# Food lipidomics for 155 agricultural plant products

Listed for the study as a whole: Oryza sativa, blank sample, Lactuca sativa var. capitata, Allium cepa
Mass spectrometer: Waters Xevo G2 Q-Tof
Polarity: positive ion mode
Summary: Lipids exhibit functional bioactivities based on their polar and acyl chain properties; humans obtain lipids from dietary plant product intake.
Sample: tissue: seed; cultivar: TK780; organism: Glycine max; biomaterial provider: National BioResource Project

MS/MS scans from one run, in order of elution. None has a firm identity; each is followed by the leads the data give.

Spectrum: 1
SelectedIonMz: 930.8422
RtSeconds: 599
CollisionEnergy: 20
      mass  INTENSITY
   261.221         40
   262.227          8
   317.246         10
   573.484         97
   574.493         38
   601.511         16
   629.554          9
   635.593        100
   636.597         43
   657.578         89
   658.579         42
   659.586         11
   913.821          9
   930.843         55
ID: Ion formula C59H112NO6+; adduct and structure open.

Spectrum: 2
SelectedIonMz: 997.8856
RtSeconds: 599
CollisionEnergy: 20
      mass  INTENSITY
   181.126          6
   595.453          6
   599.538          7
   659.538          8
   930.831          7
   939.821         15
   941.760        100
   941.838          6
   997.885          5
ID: Ion formula C63H117N2O6+; adduct and structure open. This ion alone may not settle the call. Much of the strong signal is not assigned to this ion.

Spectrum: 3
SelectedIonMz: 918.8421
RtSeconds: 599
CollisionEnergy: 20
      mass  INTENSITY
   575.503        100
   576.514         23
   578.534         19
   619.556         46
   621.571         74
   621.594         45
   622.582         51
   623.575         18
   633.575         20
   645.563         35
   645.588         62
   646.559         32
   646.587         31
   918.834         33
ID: Ion formula C58H112NO6+; adduct and structure open. Class: Glycerolipids. This scan alone may not settle the call.
Fragment ions: 575.503 C37H67O4+ | 576.514 C37H68O4+• | 619.556 C39H73NO4+• | 646.587 C42H78O4+•

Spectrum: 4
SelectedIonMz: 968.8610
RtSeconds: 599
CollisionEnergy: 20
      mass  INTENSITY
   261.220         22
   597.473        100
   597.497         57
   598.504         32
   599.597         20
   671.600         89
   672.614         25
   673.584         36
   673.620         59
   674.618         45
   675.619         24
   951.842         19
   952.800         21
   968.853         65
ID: Mass differences fit NH3 to 951.842. Formula: undetermined. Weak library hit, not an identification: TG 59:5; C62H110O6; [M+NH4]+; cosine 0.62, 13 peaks. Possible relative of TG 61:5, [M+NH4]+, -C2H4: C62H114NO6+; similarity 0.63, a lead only.

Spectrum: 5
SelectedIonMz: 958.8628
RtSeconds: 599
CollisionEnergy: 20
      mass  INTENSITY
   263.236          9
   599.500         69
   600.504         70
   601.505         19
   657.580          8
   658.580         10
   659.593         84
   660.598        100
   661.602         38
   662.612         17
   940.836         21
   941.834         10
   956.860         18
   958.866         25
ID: Tentative composition C61H114NO6+. Class: Glycerolipids. What was isolated is the M+2 isotope of that ion.

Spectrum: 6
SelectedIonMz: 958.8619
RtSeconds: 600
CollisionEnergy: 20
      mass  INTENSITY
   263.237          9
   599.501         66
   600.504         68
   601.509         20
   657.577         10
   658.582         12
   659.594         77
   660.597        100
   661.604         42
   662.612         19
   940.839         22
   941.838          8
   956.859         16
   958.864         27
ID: Tentative composition C61H114NO6+. What was isolated is the M+2 isotope of that ion.

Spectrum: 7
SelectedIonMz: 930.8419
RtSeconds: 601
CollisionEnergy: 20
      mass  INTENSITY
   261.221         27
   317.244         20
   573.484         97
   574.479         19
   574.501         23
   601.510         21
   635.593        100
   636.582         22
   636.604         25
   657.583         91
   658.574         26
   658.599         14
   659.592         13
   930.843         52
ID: Ion formula C59H112NO6+; adduct and structure open.

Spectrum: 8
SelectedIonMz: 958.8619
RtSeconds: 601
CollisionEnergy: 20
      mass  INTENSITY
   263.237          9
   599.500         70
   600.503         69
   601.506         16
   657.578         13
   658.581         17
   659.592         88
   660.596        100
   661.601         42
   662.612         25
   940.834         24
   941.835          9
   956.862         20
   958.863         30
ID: Tentative composition C61H114NO6+. What was isolated is the M+2 isotope of that ion.

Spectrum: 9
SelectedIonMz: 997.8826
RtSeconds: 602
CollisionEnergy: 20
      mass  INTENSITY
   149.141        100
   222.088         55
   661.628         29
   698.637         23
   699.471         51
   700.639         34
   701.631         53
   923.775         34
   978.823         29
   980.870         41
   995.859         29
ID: Ion formula C63H117N2O6+; adduct and structure open. This ion alone may not settle the call.

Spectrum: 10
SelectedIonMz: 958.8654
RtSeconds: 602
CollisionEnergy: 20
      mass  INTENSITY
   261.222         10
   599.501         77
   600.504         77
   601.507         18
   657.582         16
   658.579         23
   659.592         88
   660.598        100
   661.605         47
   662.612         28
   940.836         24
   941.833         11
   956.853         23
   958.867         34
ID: Ion formula C61H114NO6+; adduct and structure open. What was isolated is the M+2 isotope of that ion.

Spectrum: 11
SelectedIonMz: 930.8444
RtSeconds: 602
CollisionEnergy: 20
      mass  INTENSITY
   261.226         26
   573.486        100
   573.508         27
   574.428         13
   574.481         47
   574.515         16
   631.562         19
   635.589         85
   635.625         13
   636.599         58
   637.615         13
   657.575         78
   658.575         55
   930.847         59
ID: Ion formula C59H112NO6+; adduct and structure open. This scan alone may not settle the call.
Fragment ions: 573.486 C37H65O4+ | 573.508 C34H69O6+ | 574.481 C36H64NO4+ | 637.615 C41H81O4+ | 658.575 C42H76NO4+ | 930.847 C59H112NO6+ precursor

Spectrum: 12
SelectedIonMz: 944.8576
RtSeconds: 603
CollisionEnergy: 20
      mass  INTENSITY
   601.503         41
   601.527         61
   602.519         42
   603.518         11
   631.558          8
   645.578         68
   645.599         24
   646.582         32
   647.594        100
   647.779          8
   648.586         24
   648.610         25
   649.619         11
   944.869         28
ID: Ion formula C60H114NO6+; adduct and structure open. Class: Glycerolipids. This scan alone may not settle the call.
Fragment ions: 601.503 C38H67NO4+• | 645.578 C42H77O4+ | 645.599 C39H81O6+ | 647.594 C42H79O4+ | 944.869 C60H114NO6+ precursor

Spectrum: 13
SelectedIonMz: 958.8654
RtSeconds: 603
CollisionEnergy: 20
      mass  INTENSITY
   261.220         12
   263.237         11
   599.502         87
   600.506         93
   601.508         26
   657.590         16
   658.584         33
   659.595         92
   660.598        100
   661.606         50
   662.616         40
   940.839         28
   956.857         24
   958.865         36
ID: Ion formula C61H114NO6+; adduct and structure open. What was isolated is the M+2 isotope of that ion.

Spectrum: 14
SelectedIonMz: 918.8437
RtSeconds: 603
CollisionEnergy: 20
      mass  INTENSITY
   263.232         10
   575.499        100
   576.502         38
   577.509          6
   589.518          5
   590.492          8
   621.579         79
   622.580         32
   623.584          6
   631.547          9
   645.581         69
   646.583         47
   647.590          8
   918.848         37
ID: Ion formula C58H112NO6+; adduct and structure open.
Fragment ions: 589.518 C38H69O4+ | 621.579 C40H77O4+ | 645.581 C42H77O4+ | 918.848 C58H112NO6+ precursor

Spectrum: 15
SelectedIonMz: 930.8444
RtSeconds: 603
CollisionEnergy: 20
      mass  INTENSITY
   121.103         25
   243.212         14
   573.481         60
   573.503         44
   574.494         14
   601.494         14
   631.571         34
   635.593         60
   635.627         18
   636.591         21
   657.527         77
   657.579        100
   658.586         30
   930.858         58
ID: Ion formula C59H112NO6+; adduct and structure open.

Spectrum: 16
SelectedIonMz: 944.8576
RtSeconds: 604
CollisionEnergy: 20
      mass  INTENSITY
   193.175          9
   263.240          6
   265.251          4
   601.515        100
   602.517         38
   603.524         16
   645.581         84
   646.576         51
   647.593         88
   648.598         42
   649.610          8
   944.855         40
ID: Ion formula C60H114NO6+; adduct and structure open. This scan alone may not settle the call.

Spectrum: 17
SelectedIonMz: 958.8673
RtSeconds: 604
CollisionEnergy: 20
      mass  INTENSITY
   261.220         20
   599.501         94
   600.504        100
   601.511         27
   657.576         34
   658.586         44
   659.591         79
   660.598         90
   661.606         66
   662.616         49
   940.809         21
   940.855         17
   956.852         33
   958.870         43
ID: Ion formula C61H114NO6+; adduct and structure open. What was isolated is the M+2 isotope of that ion.

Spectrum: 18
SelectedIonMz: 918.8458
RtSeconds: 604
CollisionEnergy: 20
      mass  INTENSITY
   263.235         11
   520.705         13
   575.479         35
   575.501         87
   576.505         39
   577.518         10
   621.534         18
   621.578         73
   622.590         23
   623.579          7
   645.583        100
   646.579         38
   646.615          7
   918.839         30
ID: Ion formula C58H112NO6+; adduct and structure open. This scan alone may not settle the call.
Fragment ions: 575.501 C37H67O4+ | 577.518 C37H69O4+ | 621.534 C38H71NO5+• | 621.578 C40H77O4+ | 645.583 C42H77O4+ | 646.579 C41H76NO4+ | 646.615 C42H80NO3+ | 918.839 C58H112NO6+ precursor

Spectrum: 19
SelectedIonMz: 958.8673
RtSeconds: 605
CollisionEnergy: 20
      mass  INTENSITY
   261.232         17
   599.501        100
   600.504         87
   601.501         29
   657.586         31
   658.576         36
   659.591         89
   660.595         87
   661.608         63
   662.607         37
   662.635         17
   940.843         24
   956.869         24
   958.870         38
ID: Ion formula C61H114NO6+; adduct and structure open. What was isolated is the M+2 isotope of that ion.

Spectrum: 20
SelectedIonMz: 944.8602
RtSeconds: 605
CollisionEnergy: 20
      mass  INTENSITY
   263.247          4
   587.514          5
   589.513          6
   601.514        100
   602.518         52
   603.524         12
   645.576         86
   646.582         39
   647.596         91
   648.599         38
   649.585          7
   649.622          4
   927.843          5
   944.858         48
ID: Ion formula C60H114NO6+; adduct and structure open. This scan alone may not settle the call.

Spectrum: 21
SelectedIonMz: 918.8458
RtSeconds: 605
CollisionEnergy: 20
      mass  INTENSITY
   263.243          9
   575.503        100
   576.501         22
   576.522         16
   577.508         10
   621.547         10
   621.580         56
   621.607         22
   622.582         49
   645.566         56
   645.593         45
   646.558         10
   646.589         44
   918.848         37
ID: Ion formula C58H112NO6+; adduct and structure open. Class: Glycerolipids. This scan alone may not settle the call.
Fragment ions: 575.503 C37H67O4+ | 576.501 C36H66NO4+ | 576.522 C33H70NO6+ | 621.547 C39H73O5+ | 621.580 C40H77O4+ | 645.566 C41H75NO4+• | 646.589 C42H78O4+• | 918.848 C58H112NO6+ precursor

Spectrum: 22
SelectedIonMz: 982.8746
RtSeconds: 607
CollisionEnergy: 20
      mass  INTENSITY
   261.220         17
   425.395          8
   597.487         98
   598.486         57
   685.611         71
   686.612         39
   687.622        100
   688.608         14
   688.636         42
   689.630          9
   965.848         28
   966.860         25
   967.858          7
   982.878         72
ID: Ion formula C63H116NO6+; adduct and structure open. Class: Glycerolipids.
Fragment ions: 261.220 C18H29O+ | 597.487 C39H65O4+ | 598.486 C38H64NO4+ | 685.611 C45H81O4+ | 686.612 C44H80NO4+ | 688.636 C45H84O4+• | 965.848 C63H113O6+ loss of NH3 | 966.860 C63H114O6+• | 982.878 C63H116NO6+ precursor

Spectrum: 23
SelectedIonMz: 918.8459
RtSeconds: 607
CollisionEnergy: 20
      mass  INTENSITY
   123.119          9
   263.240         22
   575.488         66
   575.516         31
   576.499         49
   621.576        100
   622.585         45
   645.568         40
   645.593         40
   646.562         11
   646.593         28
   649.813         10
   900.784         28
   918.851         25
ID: Ion formula C58H112NO6+; adduct and structure open. This scan alone may not settle the call.

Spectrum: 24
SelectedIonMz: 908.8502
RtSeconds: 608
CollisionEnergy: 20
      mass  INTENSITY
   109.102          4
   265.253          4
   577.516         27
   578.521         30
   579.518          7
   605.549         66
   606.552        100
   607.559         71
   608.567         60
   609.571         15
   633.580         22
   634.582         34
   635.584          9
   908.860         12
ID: Ion formula C57H112NO6+; adduct and structure open. What was isolated is the M+2 isotope of that ion.

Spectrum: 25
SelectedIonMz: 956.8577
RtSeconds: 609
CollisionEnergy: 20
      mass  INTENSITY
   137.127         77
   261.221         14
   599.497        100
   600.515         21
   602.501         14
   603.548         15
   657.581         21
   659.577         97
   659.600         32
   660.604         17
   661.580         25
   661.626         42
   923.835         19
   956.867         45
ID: Ion formula C61H114NO6+; adduct and structure open.

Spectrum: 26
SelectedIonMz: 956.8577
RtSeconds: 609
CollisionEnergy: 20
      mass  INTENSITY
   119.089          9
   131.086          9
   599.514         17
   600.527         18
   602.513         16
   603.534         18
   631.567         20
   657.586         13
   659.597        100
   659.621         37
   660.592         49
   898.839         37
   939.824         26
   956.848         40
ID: Tentative composition C61H114NO6+. Class: Glycerolipids.
Fragment ions: 131.086 C10H11+ | 602.513 C38H68NO4+ | 603.534 C39H71O4+ | 631.567 C41H75O4+ | 659.597 C43H79O4+ | 659.621 C40H83O6+ | 660.592 C42H78NO4+ | 898.839 C59H110O5+•

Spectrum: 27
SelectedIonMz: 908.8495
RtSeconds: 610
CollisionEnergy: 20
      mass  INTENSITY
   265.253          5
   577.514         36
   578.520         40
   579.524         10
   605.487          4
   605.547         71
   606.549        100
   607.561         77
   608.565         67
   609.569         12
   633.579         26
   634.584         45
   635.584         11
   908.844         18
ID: Tentative composition C57H112NO6+. What was isolated is the M+2 isotope of that ion.

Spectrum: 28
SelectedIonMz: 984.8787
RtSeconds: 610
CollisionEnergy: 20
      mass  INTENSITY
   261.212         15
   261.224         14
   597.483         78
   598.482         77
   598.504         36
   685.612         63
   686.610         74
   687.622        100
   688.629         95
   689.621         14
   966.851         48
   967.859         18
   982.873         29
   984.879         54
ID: Ion formula C63H116NO6+; adduct and structure open. Class: Glycerolipids. What was isolated is the M+2 isotope of that ion.

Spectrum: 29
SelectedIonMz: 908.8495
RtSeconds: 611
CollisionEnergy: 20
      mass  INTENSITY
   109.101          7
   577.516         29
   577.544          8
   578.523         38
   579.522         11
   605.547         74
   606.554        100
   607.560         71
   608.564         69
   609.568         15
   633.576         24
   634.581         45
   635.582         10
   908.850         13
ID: Tentative composition C57H112NO6+. What was isolated is the M+2 isotope of that ion.
